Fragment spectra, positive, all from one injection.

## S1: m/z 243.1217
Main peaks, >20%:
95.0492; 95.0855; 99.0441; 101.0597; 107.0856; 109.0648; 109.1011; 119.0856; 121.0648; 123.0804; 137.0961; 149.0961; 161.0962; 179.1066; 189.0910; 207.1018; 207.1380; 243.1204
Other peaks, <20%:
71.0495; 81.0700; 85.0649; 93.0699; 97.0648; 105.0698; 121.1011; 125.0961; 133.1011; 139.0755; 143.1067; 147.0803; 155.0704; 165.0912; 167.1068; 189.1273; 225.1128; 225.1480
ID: Losses from the precursor: 2 H2O to 207.1018, 3 H2O to 189.0910, CH2O2 + H2O to 179.1066, C6H10O4 to 97.0648. By mass alone: 119.0856 C9H11+, 109.1011 C8H13+, 107.0856 C8H11+, 105.0698 C8H9+, 95.0855 C7H11+, 93.0699 C7H9+, 81.0700 C6H9+, 71.0495 C4H7O+. RT = 131 s

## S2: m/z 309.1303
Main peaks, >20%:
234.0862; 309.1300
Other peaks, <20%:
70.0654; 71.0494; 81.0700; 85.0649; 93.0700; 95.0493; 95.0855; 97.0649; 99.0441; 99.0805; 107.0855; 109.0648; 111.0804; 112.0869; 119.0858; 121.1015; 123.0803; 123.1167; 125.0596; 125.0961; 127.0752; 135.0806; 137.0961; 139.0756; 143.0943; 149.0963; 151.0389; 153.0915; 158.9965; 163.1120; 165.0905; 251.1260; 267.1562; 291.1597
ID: By mass alone: 163.1120 C11H15O+, 149.0963 C10H13O+, 123.1167 C9H15+, 119.0858 C9H11+, 107.0855 C8H11+, 95.0855 C7H11+, 93.0700 C7H9+, 81.0700 C6H9+, 71.0494 C4H7O+, 70.0654 C4H8N+. Commonly read as 70.0654 (proline immonium), though other structures fit. RT = 133 s

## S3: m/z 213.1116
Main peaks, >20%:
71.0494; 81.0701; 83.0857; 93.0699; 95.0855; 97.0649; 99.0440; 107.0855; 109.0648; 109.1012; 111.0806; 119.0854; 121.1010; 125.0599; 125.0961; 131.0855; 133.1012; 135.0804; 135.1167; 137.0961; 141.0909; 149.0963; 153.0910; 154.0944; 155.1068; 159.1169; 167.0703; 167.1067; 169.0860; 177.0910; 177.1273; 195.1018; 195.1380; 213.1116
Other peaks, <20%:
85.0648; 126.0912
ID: Ion C11H17O4+, likely [M+H]+ of C11H16O4; structure open. A better scan would help confirm this. RT = 130 s.
Peaks:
- 71.0494 C4H7O+ (C7H10O3 lost)
- 81.0701 C6H9+ (C5H8O4 lost)
- 83.0857 C6H11+ (C5H6O4 lost)
- 85.0648 C5H9O+ (C6H8O3 lost)
- 93.0699 C7H9+ (C4H8O4 lost)
- 95.0855 C7H11+ (C4H6O4 lost)
- 97.0649 C6H9O+ (C5H8O3 lost)
- 99.0440 C5H7O2+ (C6H10O2 lost)
- 107.0855 C8H11+ (C3H6O4 lost)
- 109.0648 C7H9O+ (C4H8O3 lost)
- 109.1012 C8H13+ (C3H4O4 lost)
- 111.0806 C7H11O+ (C4H6O3 lost)
- 119.0854 C9H11+ (C2H6O4 lost)
- 125.0599 C7H9O2+ (C4H8O2 lost)
- 131.0855 C10H11+ (CH6O4 lost)
- 135.0804 C9H11O+ (C2H6O3 lost)
- 135.1167 C10H15+ (CH2O4 lost)
- 137.0961 C9H13O+ (C2H4O3 lost)
- 141.0909 C8H13O2+ (C3H4O2 lost)
- 149.0963 C10H13O+ (CH2O2 + H2O lost)
- 153.0910 C9H13O2+ (C2H4O2 lost)
- 155.1068 C9H15O2+ (C2H2O2 lost)
- 167.0703 C9H11O3+ (C2H6O lost)
- 167.1067 C10H15O2+ (CH2O2 lost)
- 169.0860 C9H13O3+ (C2H4O lost)
- 177.0910 C11H13O2+ (2 H2O lost)
- 195.1018 C11H15O3+ (H2O lost)
- 213.1116 C11H17O4+ precursor

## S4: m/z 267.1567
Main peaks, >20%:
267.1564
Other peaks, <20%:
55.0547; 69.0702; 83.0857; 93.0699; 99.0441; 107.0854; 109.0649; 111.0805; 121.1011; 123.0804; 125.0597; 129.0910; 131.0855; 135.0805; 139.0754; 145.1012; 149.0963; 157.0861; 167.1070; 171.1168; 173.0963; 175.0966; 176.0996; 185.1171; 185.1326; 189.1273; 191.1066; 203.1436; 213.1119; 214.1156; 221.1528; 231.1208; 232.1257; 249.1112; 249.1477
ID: Ion C13H24NaO4+, likely [M+Na]+ of C13H24O4; structure open. RT = 135 s.
Peaks:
- 55.0547 C4H7+
- 69.0702 C5H9+ (C8H15NaO4 lost)
- 83.0857 C6H11+ (C7H13NaO4 lost)
- 93.0699 C7H9+ (C6H15NaO4 lost)
- 99.0441 C5H7O2+ (C8H17NaO2 lost)
- 107.0854 C8H11+ (C5H13NaO4 lost)
- 109.0649 C7H9O+ (C6H15NaO3 lost)
- 111.0805 C7H11O+ (C6H13NaO3 lost)
- 125.0597 C7H9O2+ (C6H15NaO2 lost)
- 129.0910 C7H13O2+ (C6H11NaO2 lost)
- 131.0855 C10H11+ (C3H13NaO4 lost)
- 135.0805 C9H11O+ (C4H13NaO3 lost)
- 139.0754 C8H11O2+ (C5H13NaO2 lost)
- 145.1012 C11H13+ (C2H11NaO4 lost)
- 149.0963 C10H13O+ (C3H11NaO3 lost)
- 157.0861 C8H13O3+ (C5H11NaO lost)
- 167.1070 C10H15O2+ (C3H9NaO2 lost)
- 171.1168 C13H15+ (H9NaO4 lost)
- 175.0966 C8H15O4+ (C5H9Na lost)
- 185.1171 C10H17O3+ (C3H7NaO lost)
- 189.1273 C13H17O+ (H7NaO3 lost)
- 249.1477 C13H22NaO3+ (H2O lost)
- 267.1564 C13H24NaO4+ precursor

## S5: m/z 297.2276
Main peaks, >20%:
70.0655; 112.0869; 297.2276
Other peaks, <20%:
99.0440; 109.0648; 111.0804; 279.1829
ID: Formula candidates: C15H29N4O2+ 0.20. By mass alone: 70.0655 C4H8N+. Commonly read as 70.0655 (proline immonium), though other structures fit. RT = 136 s

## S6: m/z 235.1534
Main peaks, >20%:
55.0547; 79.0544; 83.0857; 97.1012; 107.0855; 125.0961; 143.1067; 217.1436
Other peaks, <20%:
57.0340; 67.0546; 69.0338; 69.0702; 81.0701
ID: Tentatively the lipid MG 8:0;O (C11H22O5, [M+H]+). RT = 136 s.
Peaks:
- 55.0547 C4H7+ (C7H16O5 lost)
- 57.0340 C3H5O+ (C8H18O4 lost)
- 67.0546 C5H7+ (C6H16O5 lost)
- 69.0338 C4H5O+ (C7H18O4 lost)
- 69.0702 C5H9+ (C6H14O5 lost)
- 79.0544 C6H7+ (C5H16O5 lost)
- 81.0701 C6H9+ (C5H14O5 lost)
- 83.0857 C6H11+ (C5H12O5 lost)
- 97.1012 C7H13+ (C4H10O5 lost)
- 107.0855 C8H11+ (C3H12O5 lost)
- 143.1067 C8H15O2+ (C3H8O3 lost)
- 217.1436 C11H21O4+ (H2O lost)

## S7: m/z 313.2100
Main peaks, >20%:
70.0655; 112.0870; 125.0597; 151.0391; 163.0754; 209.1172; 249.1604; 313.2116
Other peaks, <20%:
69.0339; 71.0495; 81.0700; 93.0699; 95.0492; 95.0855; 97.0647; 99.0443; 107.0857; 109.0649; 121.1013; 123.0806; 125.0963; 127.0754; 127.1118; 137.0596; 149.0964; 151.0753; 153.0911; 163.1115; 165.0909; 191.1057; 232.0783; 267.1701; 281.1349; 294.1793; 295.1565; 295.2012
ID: Ion formula probably C16H29N2O4+. RT = 134 s.
Peaks:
- 69.0339 C4H5O+
- 70.0655 C4H8N+
- 71.0495 C4H7O+
- 81.0700 C6H9+
- 93.0699 C7H9+
- 95.0492 C6H7O+
- 95.0855 C7H11+
- 97.0647 C6H9O+
- 99.0443 C5H7O2+
- 107.0857 C8H11+
- 109.0649 C7H9O+
- 125.0597 C7H9O2+ (C9H20N2O2 lost)
- 127.0754 C7H11O2+ (C9H18N2O2 lost)
- 127.1118 C8H15O+ (C8H14N2O3 lost)
- 137.0596 C8H9O2+ (C8H20N2O2 lost)
- 149.0964 C10H13O+ (C6H16N2O3 lost)
- 151.0391 C8H7O3+ (C8H22N2O lost)
- 151.0753 C9H11O2+ (C7H18N2O2 lost)
- 153.0911 C9H13O2+ (C7H16N2O2 lost)
- 163.0754 C10H11O2+ (C6H18N2O2 lost)
- 163.1115 C11H15O+ (C5H14N2O3 lost)
- 165.0909 C10H13O2+ (C6H16N2O2 lost)
- 209.1172 C12H17O3+ (C4H12N2O lost)
- 249.1604 C14H21N2O2+ (C2H8O2 lost)
- 267.1701 C14H23N2O3+ (C2H6O lost)
- 295.2012 C16H27N2O3+ (H2O lost)
- 313.2116 C16H29N2O4+ precursor

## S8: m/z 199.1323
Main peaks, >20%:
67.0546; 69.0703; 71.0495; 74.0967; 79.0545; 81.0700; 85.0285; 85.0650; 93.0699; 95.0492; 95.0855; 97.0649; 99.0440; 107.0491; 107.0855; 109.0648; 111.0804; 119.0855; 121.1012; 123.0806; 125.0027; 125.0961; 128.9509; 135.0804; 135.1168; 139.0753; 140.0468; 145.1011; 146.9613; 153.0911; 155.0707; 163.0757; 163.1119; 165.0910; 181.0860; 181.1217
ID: Ion C11H19O3+, likely [M+H]+ of C11H18O3; structure open. RT = 132 s.
Peaks:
- 67.0546 C5H7+ (C6H12O3 lost)
- 69.0703 C5H9+ (C6H10O3 lost)
- 71.0495 C4H7O+ (C7H12O2 lost)
- 79.0545 C6H7+ (C5H12O3 lost)
- 81.0700 C6H9+ (C5H10O3 lost)
- 85.0285 C4H5O2+ (C7H14O lost)
- 85.0650 C5H9O+ (C6H10O2 lost)
- 93.0699 C7H9+ (C4H10O3 lost)
- 95.0492 C6H7O+ (C5H12O2 lost)
- 95.0855 C7H11+ (C4H8O3 lost)
- 97.0649 C6H9O+ (C5H10O2 lost)
- 99.0440 C5H7O2+ (C6H12O lost)
- 107.0491 C7H7O+ (C4H12O2 lost)
- 107.0855 C8H11+ (C3H8O3 lost)
- 109.0648 C7H9O+ (C4H10O2 lost)
- 111.0804 C7H11O+ (C4H8O2 lost)
- 119.0855 C9H11+ (C2H8O3 lost)
- 135.0804 C9H11O+ (C2H8O2 lost)
- 135.1168 C10H15+ (CH2O2 + H2O lost)
- 139.0753 C8H11O2+ (C3H8O lost)
- 145.1011 C11H13+ (3 H2O lost)
- 153.0911 C9H13O2+ (C2H6O lost)
- 155.0707 C8H11O3+ (C3H8 lost)
- 163.1119 C11H15O+ (2 H2O lost)
- 165.0910 C10H13O2+ (CH6O lost)
- 181.1217 C11H17O2+ (H2O lost)

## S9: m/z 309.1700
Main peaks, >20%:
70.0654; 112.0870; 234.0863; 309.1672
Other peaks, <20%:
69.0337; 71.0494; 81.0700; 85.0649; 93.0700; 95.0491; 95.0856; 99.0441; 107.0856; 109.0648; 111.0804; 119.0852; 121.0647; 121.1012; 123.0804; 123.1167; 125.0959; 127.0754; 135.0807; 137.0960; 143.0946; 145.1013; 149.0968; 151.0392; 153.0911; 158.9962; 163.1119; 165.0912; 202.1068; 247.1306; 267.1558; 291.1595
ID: Losses from the precursor: H2O to 291.1595, C6H10O4 to 163.1119. By mass alone: 149.0968 C10H13O+, 145.1013 C11H13+, 135.0807 C9H11O+, 123.1167 C9H15+, 119.0852 C9H11+, 107.0856 C8H11+, 95.0856 C7H11+, 93.0700 C7H9+, 81.0700 C6H9+, 71.0494 C4H7O+, 70.0654 C4H8N+, 69.0337 C4H5O+. Commonly read as 70.0654 (proline immonium), though other structures fit. RT = 132 s

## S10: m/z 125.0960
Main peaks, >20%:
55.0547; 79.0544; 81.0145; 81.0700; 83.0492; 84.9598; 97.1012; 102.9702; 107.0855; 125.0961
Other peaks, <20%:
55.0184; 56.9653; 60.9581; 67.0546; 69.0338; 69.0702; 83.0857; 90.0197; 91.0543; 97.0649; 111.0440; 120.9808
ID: Composition C8H13O+; not identified further. Possibly formed in the source. RT = 136 s.
Peaks:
- 55.0184 C3H3O+ (C5H10 lost)
- 55.0547 C4H7+ (C4H6O lost)
- 67.0546 C5H7+ (C3H6O lost)
- 69.0338 C4H5O+ (C4H8 lost)
- 69.0702 C5H9+ (C3H4O lost)
- 79.0544 C6H7+ (C2H6O lost)
- 81.0700 C6H9+ (C2H4O lost)
- 83.0492 C5H7O+ (C3H6 lost)
- 83.0857 C6H11+ (C2H2O lost)
- 91.0543 C7H7+ (CH6O lost)
- 97.0649 C6H9O+ (C2H4 lost)
- 97.1012 C7H13+ (CO lost)
- 107.0855 C8H11+ (H2O lost)

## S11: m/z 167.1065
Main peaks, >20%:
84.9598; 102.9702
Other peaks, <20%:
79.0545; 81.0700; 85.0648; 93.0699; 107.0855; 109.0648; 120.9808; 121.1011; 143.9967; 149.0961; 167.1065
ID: Ion C10H15O2+, likely [M+H]+ of C10H14O2; structure open. Much of the strong signal is not assigned to this ion. RT = 132 s

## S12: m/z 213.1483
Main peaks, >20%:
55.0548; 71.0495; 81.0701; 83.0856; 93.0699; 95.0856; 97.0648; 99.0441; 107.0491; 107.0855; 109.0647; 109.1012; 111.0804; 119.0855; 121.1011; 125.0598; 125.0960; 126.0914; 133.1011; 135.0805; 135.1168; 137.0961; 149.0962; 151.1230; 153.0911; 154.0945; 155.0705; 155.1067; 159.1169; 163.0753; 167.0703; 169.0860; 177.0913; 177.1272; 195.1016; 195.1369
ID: Ion C12H21O3+, likely [M+H]+ of C12H20O3; structure open. RT = 131 s.
Peaks:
- 55.0548 C4H7+ (C8H14O3 lost)
- 71.0495 C4H7O+ (C8H14O2 lost)
- 81.0701 C6H9+ (C6H12O3 lost)
- 83.0856 C6H11+ (C6H10O3 lost)
- 93.0699 C7H9+ (C5H12O3 lost)
- 95.0856 C7H11+ (C5H10O3 lost)
- 97.0648 C6H9O+ (C6H12O2 lost)
- 99.0441 C5H7O2+ (C7H14O lost)
- 107.0491 C7H7O+ (C5H14O2 lost)
- 107.0855 C8H11+ (C4H10O3 lost)
- 109.0647 C7H9O+ (C5H12O2 lost)
- 109.1012 C8H13+ (C4H8O3 lost)
- 111.0804 C7H11O+ (C5H10O2 lost)
- 119.0855 C9H11+ (C3H10O3 lost)
- 125.0598 C7H9O2+ (C5H12O lost)
- 135.0805 C9H11O+ (C3H10O2 lost)
- 135.1168 C10H15+ (C2H6O3 lost)
- 137.0961 C9H13O+ (C3H8O2 lost)
- 149.0962 C10H13O+ (C2H8O2 lost)
- 153.0911 C9H13O2+ (C3H8O lost)
- 155.0705 C8H11O3+ (C4H10 lost)
- 155.1067 C9H15O2+ (C3H6O lost)
- 159.1169 C12H15+ (3 H2O lost)
- 169.0860 C9H13O3+ (C3H8 lost)
- 177.1272 C12H17O+ (2 H2O lost)
- 195.1369 C12H19O2+ (H2O lost)

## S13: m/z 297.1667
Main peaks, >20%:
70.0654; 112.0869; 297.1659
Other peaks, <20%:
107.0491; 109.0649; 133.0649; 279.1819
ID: By mass alone: 70.0654 C4H8N+. Commonly read as 70.0654 (proline immonium), though other structures fit. RT = 134 s

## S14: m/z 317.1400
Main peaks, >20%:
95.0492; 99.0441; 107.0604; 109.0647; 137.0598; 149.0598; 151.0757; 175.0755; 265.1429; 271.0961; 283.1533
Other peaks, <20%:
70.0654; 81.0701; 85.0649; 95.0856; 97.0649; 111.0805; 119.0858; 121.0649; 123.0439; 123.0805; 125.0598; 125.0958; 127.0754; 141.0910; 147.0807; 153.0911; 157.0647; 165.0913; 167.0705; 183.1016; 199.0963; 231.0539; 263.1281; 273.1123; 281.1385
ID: Losses from the precursor: H2S to 283.1533. By mass alone: 119.0858 C9H11+, 107.0604 C6H7N2+, 95.0856 C7H11+, 81.0701 C6H9+, 70.0654 C4H8N+. RT = 137 s

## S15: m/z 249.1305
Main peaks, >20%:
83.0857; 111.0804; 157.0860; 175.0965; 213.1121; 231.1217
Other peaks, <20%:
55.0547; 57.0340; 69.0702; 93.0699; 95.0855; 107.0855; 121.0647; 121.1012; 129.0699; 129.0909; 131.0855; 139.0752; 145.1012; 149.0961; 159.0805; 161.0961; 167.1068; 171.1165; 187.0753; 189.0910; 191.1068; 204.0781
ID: By mass alone: 131.0855 C10H11+, 95.0855 C7H11+, 93.0699 C7H9+, 83.0857 C6H11+, 69.0702 C5H9+, 55.0547 C4H7+. RT = 135 s

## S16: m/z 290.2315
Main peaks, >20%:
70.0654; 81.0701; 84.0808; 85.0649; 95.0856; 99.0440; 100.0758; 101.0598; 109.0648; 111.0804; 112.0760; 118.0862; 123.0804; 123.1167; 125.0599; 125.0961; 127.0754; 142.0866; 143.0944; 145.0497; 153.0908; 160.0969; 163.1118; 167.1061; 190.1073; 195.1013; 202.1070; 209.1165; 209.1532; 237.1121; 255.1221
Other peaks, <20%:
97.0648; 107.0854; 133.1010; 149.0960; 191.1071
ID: Ion formula probably C15H32NO4+. A better scan would help confirm this. RT = 130 s.
Peaks:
- 81.0701 C6H9+
- 85.0649 C5H9O+
- 95.0856 C7H11+ (C8H21NO4 lost)
- 97.0648 C6H9O+ (C9H23NO3 lost)
- 99.0440 C5H7O2+ (C10H25NO2 lost)
- 101.0598 C5H9O2+ (C10H23NO2 lost)
- 107.0854 C8H11+ (C7H21NO4 lost)
- 109.0648 C7H9O+ (C8H23NO3 lost)
- 111.0804 C7H11O+ (C8H21NO3 lost)
- 123.1167 C9H15+ (C6H17NO4 lost)
- 125.0599 C7H9O2+ (C8H23NO2 lost)
- 127.0754 C7H11O2+ (C8H21NO2 lost)
- 145.0497 C6H9O4+ (C9H23N lost)
- 149.0960 C10H13O+ (C5H19NO3 lost)
- 153.0908 C9H13O2+ (C6H19NO2 lost)
- 160.0969 C7H14NO3+ (C8H18O lost)
- 190.1073 C8H16NO4+ (C7H16 lost)
- 209.1532 C13H21O2+ (C2H11NO2 lost)

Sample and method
Sample origin: Homo sapiens
MS platform: Q Exactive
Preparation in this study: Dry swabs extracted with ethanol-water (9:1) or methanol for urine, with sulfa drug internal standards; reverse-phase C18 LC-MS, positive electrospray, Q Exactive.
Extract: ethanol-water (9:1)
Method: C18 positive ESI, Q Exactive
Clinical group: healthy
Material: anal region
Study: Amerindians UrbanizationGradient
Tags: feces, urine, skin, urban
